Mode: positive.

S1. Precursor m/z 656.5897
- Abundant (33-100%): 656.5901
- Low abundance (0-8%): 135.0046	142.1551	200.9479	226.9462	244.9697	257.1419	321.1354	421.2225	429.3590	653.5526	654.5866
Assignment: Ion formula probably C41H79NNaO3+. This ion alone may not settle the call. Elutes at 11.0 min.

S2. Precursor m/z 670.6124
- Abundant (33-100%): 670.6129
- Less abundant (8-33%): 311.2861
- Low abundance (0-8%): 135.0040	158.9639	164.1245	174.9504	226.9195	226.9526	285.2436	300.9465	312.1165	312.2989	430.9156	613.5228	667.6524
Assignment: Ion formula probably C44H80NO3+. A better scan would help confirm this. Elutes at 11.4 min.

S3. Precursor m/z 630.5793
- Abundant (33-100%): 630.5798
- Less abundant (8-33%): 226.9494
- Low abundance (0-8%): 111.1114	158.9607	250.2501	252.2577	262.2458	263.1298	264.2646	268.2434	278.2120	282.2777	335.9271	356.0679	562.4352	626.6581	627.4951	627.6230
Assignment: Ion formula probably C39H77NNaO3+. A better scan would help confirm this. Elutes at 11.1 min.

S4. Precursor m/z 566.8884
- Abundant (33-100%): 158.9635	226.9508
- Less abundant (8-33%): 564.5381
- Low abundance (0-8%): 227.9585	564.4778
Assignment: Probably not a sample metabolite as such: salt cluster ion, C8O8F12Na5+. Elutes at 11.1 min.

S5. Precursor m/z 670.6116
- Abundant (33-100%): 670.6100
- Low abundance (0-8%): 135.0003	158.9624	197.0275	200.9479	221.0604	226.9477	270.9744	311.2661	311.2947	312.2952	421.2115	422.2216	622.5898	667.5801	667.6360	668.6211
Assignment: Ion formula probably C44H80NO3+. A better scan would help confirm this. Elutes at 11.4 min.

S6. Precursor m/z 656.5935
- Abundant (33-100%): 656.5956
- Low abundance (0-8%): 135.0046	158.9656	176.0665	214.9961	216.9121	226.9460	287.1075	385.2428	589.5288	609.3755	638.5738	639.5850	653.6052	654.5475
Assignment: Ion formula probably C41H79NNaO3+. This ion alone may not settle the call. Elutes at 11.0 min.

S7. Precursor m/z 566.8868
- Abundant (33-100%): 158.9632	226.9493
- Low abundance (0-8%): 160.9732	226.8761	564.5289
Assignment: Reads as inorganic or metal-containing ion. Elutes at 11.1 min.

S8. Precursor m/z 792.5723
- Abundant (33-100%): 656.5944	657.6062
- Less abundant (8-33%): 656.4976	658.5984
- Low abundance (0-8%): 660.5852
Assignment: Ion formula probably C42H83NO10P+. A better scan would help confirm this. Elutes at 11.0 min.

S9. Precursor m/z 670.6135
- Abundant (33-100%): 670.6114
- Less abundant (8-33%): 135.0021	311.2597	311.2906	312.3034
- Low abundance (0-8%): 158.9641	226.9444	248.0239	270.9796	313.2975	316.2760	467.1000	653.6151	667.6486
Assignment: Probably Cer 44:5;O2, C44H79NO3, as [M+H]+. A better scan would help confirm this. Elutes at 11.3 min.

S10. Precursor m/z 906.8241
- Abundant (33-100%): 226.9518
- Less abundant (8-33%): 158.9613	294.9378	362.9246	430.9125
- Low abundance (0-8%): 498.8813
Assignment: Probably not a sample metabolite as such: salt cluster ion, C13H13O26Na14+. Elutes at 11.2 min.

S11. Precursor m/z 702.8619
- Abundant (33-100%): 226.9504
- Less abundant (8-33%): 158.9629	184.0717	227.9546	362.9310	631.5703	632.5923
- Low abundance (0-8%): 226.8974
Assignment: Probably not a sample metabolite as such: salt cluster ion, C10O10F15Na6+. Elutes at 11.2 min.

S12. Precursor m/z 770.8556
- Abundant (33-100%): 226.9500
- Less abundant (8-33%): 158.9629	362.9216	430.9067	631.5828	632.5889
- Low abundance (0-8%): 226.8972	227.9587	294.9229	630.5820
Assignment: Probably not a sample metabolite as such: salt cluster ion, C11H7O18F6Na10+. Elutes at 11.1 min.

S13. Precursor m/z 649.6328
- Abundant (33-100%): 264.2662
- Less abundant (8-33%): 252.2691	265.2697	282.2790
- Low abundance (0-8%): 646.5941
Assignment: Tentatively the lipid Cer 42:2;O2 (C42H81NO3, [M+H]+). What was isolated is the M+1 isotope of that ion. Elutes at 11.5 min.

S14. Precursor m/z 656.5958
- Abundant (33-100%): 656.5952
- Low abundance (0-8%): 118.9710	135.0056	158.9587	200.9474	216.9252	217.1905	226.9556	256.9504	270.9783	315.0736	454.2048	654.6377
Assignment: Ion formula probably C41H79NNaO3+. This ion alone may not settle the call. Elutes at 11.0 min.

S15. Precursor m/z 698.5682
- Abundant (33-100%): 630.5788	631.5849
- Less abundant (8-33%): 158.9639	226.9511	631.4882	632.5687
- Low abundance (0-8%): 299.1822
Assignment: Reads as inorganic or metal-containing ion. Elutes at 11.1 min.

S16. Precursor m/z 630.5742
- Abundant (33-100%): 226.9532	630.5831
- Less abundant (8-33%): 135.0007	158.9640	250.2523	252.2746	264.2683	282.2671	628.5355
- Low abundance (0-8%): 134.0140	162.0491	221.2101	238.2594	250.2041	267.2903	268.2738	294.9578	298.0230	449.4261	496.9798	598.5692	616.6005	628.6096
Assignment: Ion formula probably C39H77NNaO3+. A better scan would help confirm this. Elutes at 11.0 min.

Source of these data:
Source given for the study: animalia
Instrument: maXis
Preparation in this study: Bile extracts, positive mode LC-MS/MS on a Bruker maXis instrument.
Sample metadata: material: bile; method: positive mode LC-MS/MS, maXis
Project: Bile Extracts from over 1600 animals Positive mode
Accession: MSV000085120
